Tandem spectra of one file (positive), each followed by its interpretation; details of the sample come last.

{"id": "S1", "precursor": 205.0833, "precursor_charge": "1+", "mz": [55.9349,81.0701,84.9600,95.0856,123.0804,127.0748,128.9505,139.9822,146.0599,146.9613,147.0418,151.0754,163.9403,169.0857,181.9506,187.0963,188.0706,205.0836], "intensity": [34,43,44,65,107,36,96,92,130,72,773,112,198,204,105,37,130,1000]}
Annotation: Ion formula probably C10H14NaO3+. Confidence 0.78. Observed at 78 s.
Annotated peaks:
m/z 81.0701 C6H9+
m/z 95.0856 C7H11+
m/z 127.0748 C7H11O2+ (loss of C3H3NaO)
m/z 147.0418 C7H8NaO2+ (loss of C3H6O)
m/z 151.0754 C9H11O2+ (loss of CH3NaO)
m/z 169.0857 C9H13O3+ (loss of CHNa)
m/z 205.0836 precursor

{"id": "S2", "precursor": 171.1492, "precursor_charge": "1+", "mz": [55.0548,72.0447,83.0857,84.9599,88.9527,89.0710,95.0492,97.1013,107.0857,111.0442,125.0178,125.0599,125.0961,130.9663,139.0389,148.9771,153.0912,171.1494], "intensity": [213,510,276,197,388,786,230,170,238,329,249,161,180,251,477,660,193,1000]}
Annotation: Ion formula probably C9H19N2O+. Some main peaks are unassigned, so the spectrum may be mixed. Observed at 78 s.

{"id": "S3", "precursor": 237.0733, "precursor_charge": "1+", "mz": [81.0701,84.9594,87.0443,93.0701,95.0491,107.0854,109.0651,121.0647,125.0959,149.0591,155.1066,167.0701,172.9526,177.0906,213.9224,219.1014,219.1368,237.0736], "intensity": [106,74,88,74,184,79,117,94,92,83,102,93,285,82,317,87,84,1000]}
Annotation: The ion is C10H14NaO5+. A better scan would help confirm this. Observed at 78 s.

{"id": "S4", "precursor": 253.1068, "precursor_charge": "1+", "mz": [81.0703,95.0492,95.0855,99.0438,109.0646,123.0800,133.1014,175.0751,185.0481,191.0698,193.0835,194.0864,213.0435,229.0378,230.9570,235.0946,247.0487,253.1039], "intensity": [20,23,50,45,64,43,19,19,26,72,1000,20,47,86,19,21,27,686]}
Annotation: Ion formula probably C11H18NaO5+. Confidence 0.74. Observed at 79 s.
Annotated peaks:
m/z 95.0855 C7H11+
m/z 99.0438 C5H7O2+
m/z 109.0646 C7H9O+
m/z 193.0835 C9H14NaO3+ (loss of C2H4O2)
m/z 253.1039 precursor

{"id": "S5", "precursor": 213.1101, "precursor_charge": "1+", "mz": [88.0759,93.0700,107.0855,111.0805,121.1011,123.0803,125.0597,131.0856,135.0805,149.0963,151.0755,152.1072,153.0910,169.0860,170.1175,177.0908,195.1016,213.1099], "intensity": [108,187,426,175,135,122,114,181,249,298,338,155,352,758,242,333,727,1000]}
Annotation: Ion formula probably C9H18NaO4+. The call may need more than this one scan. Observed at 80 s.

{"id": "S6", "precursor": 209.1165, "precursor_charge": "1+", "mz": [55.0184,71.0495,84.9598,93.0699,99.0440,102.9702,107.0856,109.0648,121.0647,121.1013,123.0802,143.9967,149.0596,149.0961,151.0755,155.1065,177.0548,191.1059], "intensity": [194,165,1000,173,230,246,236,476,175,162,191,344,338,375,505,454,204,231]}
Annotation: The ion is C12H17O3+. Confidence 1.00. Observed at 80 s.
Annotated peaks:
m/z 55.0184 C3H3O+
m/z 71.0495 C4H7O+
m/z 93.0699 C7H9+
m/z 99.0440 C5H7O2+
m/z 107.0856 C8H11+
m/z 109.0648 C7H9O+
m/z 121.0647 C8H9O+ (loss of C4H8O2)
m/z 149.0596 C9H9O2+ (loss of C3H8O)
m/z 149.0961 C10H13O+ (loss of C2H4O2)
m/z 151.0755 C9H11O2+ (loss of C3H6O)
m/z 155.1065 C9H15O2+ (loss of C3H2O)
m/z 191.1059 C12H15O2+ (loss of H2O)

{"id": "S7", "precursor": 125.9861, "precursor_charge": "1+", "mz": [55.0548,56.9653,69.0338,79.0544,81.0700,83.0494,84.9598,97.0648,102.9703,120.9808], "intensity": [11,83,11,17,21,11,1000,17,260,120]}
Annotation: Reads as calcium adduct ion (CaC3H4NO2+). Confidence 0.65. Observed at 82 s.

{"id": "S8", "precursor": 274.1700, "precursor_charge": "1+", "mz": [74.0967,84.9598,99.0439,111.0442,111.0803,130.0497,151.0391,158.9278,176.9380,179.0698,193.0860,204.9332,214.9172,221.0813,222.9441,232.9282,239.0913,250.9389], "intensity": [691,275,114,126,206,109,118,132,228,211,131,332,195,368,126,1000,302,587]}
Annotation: Fragments with one fitting formula: 74.0967 C4H12N+. Formula: undetermined. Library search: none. Observed at 85 s.

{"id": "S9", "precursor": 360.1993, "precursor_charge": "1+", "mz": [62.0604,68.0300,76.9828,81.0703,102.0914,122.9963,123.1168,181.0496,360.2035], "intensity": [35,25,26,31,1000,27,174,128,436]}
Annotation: C17H30NO7+; most likely C17H29NO7 as [M+H]+. No structure assigned. Confidence 0.90. Observed at 85 s.
Annotated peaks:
m/z 102.0914 C5H12NO+
m/z 123.1168 C9H15+
m/z 181.0496 C9H9O4+
m/z 360.2035 precursor
Possible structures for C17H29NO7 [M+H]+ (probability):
CC1(C)CC(OC(=O)CC(CC(=O)O)C(=O)O)CC(C)(C)N1CCO (in silico) 0.13
none of these 0.87

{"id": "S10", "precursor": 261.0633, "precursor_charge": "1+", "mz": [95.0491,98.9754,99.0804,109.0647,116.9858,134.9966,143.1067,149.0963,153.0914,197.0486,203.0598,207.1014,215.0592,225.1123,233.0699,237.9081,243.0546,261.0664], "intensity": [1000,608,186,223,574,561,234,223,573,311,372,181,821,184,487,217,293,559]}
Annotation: Reads as calcium adduct ion (CaC9H17O6+). Confidence 0.55. Observed at 86 s.

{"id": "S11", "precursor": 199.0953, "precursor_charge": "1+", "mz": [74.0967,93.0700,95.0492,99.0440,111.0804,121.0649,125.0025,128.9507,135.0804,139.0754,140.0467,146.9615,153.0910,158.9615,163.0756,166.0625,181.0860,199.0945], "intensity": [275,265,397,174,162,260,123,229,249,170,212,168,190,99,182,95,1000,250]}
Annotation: C10H15O4+; most likely C10H14O4 as [M+H]+. No structure assigned. Confidence 0.86. Observed at 86 s.
Annotated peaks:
m/z 93.0700 C7H9+
m/z 95.0492 C6H7O+
m/z 99.0440 C5H7O2+
m/z 111.0804 C7H11O+ (loss of C3H4O3)
m/z 121.0649 C8H9O+ (loss of C2H6O3)
m/z 139.0754 C8H11O2+ (loss of C2H4O2)
m/z 140.0467 C7H8O3+•
m/z 153.0910 C9H13O2+ (loss of CH2O2)
m/z 163.0756 C10H11O2+ (loss of 2 H2O)
m/z 181.0860 C10H13O3+ (loss of H2O)
m/z 199.0945 precursor

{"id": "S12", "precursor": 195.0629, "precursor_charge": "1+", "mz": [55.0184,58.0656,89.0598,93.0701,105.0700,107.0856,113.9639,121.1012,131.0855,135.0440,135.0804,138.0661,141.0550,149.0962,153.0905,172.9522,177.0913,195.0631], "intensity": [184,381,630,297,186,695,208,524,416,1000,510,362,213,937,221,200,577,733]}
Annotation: Ion formula probably C8H12NaO4+. A better scan would help confirm this. Observed at 87 s.

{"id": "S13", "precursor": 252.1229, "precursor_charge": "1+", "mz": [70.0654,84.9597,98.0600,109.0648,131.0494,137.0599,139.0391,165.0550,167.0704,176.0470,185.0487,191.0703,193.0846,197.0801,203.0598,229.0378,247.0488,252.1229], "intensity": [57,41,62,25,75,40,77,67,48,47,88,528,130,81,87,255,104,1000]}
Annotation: Ion formula probably C13H18NO4+. The call may need more than this one scan. Confidence 0.73. Observed at 87 s.
Annotated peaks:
m/z 70.0654 C4H8N+
m/z 98.0600 C5H8NO+
m/z 109.0648 C7H9O+
m/z 131.0494 C9H7O+
m/z 137.0599 C8H9O2+
m/z 139.0391 C7H7O3+
m/z 165.0550 C9H9O3+ (loss of C4H9NO)
m/z 167.0704 C9H11O3+ (loss of C4H7NO)
m/z 191.0703 C11H11O3+ (loss of C2H7NO)
m/z 197.0801 C10H13O4+ (loss of C3H5N)
m/z 252.1229 precursor

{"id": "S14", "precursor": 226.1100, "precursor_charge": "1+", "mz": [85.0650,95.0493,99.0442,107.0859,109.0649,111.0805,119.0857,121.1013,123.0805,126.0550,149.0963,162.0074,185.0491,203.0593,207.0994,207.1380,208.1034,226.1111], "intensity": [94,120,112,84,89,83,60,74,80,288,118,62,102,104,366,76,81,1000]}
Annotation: Fragments with one fitting formula: 119.0857 C9H11+, 107.0859 C8H11+. Formula: undetermined. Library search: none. Observed at 88 s.

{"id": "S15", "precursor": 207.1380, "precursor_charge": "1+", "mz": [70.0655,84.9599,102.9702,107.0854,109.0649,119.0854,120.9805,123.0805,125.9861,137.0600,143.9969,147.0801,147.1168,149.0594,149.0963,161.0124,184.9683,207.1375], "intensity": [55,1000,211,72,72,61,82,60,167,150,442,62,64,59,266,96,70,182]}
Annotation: C13H19O2+; most likely C13H18O2 as [M+H]+. No structure assigned. Some main peaks are unassigned, so the spectrum may be mixed. Observed at 88 s.

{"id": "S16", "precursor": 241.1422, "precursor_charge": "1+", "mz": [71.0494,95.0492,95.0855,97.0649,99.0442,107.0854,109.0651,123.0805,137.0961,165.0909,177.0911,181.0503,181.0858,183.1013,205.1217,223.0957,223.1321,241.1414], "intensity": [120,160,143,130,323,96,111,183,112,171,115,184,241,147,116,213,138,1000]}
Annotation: Losses from the precursor: H2O to 223.1321, 2 H2O to 205.1217, C6H10O4 to 95.0855. Fragments with one fitting formula: 109.0651 C7H9O+, 107.0854 C8H11+, 95.0855 C7H11+. Formula: undetermined. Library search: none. Observed at 89 s.

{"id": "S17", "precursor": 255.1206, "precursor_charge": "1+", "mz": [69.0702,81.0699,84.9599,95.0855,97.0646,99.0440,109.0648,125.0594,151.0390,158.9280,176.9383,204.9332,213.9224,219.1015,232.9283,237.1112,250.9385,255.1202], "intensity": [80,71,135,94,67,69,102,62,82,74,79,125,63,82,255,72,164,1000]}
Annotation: Ion formula probably C11H20NaO5+. Observed at 90 s.

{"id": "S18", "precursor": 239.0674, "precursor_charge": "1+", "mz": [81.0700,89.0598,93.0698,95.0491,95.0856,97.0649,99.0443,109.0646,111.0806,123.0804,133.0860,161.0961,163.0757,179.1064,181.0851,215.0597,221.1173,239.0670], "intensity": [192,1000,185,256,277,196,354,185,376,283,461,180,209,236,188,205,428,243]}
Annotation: C10H16KO4+; most likely C10H16O4 as [M+K]+. No structure assigned. Confidence 0.76. Observed at 90 s.
Annotated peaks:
m/z 81.0700 C6H9+
m/z 89.0598 C4H9O2+
m/z 93.0698 C7H9+
m/z 95.0491 C6H7O+
m/z 95.0856 C7H11+
m/z 97.0649 C6H9O+
m/z 99.0443 C5H7O2+
m/z 109.0646 C7H9O+
m/z 111.0806 C7H11O+
m/z 163.0757 C10H11O2+ (loss of H5KO2)
m/z 181.0851 C10H13O3+ (loss of H3KO)
m/z 239.0670 precursor

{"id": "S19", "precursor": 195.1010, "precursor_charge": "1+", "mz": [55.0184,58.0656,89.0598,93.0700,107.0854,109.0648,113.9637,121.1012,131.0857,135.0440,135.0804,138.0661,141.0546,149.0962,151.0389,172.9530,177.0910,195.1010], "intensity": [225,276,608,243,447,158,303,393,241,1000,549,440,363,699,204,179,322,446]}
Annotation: Losses from the precursor: H2O to 177.0910, CH2O2 to 149.0962, CH2O2 + H2O to 131.0857. Fragments with one fitting formula: 131.0857 C10H11+, 107.0854 C8H11+, 93.0700 C7H9+, 89.0598 C4H9O2+, 58.0656 C3H8N+, 55.0184 C3H3O+. Formula: undetermined. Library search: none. Observed at 91 s.

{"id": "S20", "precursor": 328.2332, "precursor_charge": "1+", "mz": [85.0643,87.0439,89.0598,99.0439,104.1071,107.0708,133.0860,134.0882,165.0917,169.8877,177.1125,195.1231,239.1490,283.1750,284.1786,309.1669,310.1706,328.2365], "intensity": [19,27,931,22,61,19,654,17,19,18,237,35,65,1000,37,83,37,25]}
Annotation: Tentatively CCOCCOCCOCCOCCOCCOCCO (C14H30O7, [M+NH4]+). Class: Organooxygen compounds. Confidence 0.62. Observed at 93 s.
Annotated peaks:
m/z 89.0598 C4H9O2+
m/z 177.1125 C8H17O4+
m/z 239.1490 C10H23O6+ (loss of C4H11NO)
m/z 283.1750 C12H27O7+ (loss of C2H7N)
m/z 328.2365 precursor
Possible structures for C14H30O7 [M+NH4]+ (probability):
CCOCCOCCOCCOCCOCCOCCO 0.62
none of these 0.38

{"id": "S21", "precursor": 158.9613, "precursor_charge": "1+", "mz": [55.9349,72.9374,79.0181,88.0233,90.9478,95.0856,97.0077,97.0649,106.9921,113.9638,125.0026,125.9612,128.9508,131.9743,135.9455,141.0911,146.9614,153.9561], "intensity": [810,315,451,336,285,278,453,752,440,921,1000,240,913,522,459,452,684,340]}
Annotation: Likely inorganic or metal-containing ion. Confidence 0.80. Observed at 94 s.

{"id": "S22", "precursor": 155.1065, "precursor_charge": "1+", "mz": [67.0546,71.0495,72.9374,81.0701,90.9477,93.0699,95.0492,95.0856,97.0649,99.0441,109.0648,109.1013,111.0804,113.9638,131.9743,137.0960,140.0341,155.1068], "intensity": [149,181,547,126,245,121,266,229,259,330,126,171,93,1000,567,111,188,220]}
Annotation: The ion is C9H15O2+. Possibly formed in the source. Some main peaks are unassigned, so the spectrum may be mixed. Observed at 94 s.

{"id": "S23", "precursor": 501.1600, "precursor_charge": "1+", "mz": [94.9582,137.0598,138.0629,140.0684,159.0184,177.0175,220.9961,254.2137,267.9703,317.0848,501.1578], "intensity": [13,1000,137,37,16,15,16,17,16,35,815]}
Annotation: Tentatively Kelampayoside A, COc1cc(OC2OC(COC3OCC(O)(CO)C3O)C(O)C(O)C2O)cc(OC)c1OC or a related isomer (C20H30O13, [M+Na]+). Confidence 0.60. Observed at 95 s.
Annotated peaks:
m/z 137.0598 C8H9O2+
m/z 501.1578 precursor
Possible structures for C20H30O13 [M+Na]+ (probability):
Kelampayoside A, COc1cc(OC2OC(COC3OCC(O)(CO)C3O)C(O)C(O)C2O)cc(OC)c1OC 0.10
COc1cc(OC2OC(COC3OCC(O)C(O)C3O)C(O)C(O)C2O)cc(OC)c1OC 0.05
none of these 0.85

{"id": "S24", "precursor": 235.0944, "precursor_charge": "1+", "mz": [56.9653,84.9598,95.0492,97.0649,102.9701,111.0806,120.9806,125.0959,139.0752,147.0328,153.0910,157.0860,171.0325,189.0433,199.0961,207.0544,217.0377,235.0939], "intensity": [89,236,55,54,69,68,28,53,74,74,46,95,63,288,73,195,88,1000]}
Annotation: Ion formula probably C11H16NaO4+. A better scan would help confirm this. Observed at 95 s.

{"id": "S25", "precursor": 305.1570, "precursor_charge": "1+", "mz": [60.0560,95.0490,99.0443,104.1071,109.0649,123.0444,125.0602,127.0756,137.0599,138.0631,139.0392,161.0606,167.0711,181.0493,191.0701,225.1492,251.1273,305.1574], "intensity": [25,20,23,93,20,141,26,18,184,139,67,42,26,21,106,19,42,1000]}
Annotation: [M+Na]+ of C12H26O7, probably Hexaethylene glycol, OCCOCCOCCOCCOCCOCCO. This ion alone may not settle the call. Confidence 0.74. Observed at 98 s.
Annotated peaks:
m/z 95.0490 C6H7O+
m/z 99.0443 C5H7O2+
m/z 109.0649 C7H9O+
m/z 123.0444 C7H7O2+
m/z 125.0602 C7H9O2+
m/z 127.0756 C7H11O2+
m/z 137.0599 C8H9O2+
m/z 139.0392 C7H7O3+
m/z 167.0711 C9H11O3+
m/z 305.1574 precursor

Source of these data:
Species: Homo sapiens
Acquired on: Q Exactive
Sample: method: C18 positive ESI, Q Exactive; clinical group: healthy; material: nasal cavity; extract: ethanol-water (9:1)
Dataset: Amerindians UrbanizationGradient
